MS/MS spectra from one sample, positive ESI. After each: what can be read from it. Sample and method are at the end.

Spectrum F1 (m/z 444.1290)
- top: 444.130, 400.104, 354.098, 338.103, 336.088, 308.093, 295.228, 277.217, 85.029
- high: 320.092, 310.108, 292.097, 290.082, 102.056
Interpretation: Low-mass fragments fit 102.056 C4H8NO2+, 85.029 C4H5O2+. Observed at 660 s.

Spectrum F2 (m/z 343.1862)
- top: 168.139 [C10H18NO+ (C6H9NO5 lost)], 70.066 [C4H8N+]
- high: 196.134 [C11H18NO2+ (C5H9NO4 lost)]
- mid: 251.071, 133.101 [C10H13+], 132.102 [C6H14NO2+], 116.071 [C5H10NO2+], 97.065 [C6H9O+], 95.086 [C7H11+], 86.097 [C5H12N+], 81.071 [C6H9+]
- low: 289.180, 109.065, 107.086
Interpretation: C16H27N2O6+; most likely C16H26N2O6 as [M+H]+. No structure assigned. Likely class: Carboxylic acids and derivatives. A better scan would help confirm this. Observed at 662 s.

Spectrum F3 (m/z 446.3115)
- top: 446.313 [C23H44NO7+ (precursor)], 85.029 [C4H5O2+]
- high: 249.185, 145.050 [C6H9O4+], 60.082 [C3H10N+]
- mid: 268.174, 251.148, 250.144, 221.190 [C15H25O+], 203.180 [C15H23+], 156.175 [C10H22N+], 151.039 [C8H7O3+], 144.102 [C7H14NO2+], 121.102 [C9H13+]
Interpretation: C23H44NO7+; most likely C23H43NO7 as [M+H]+. No structure assigned. Observed at 662 s.

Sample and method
Species: Mus musculus
MS platform: Q-Exactive
Study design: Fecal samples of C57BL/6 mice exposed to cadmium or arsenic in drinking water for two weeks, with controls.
Sample: method: nanoLC Q-Exactive positive DDA; time: 2 weeks exposure; strain: C57BL/6; medium: drinking water; material: feces
Title: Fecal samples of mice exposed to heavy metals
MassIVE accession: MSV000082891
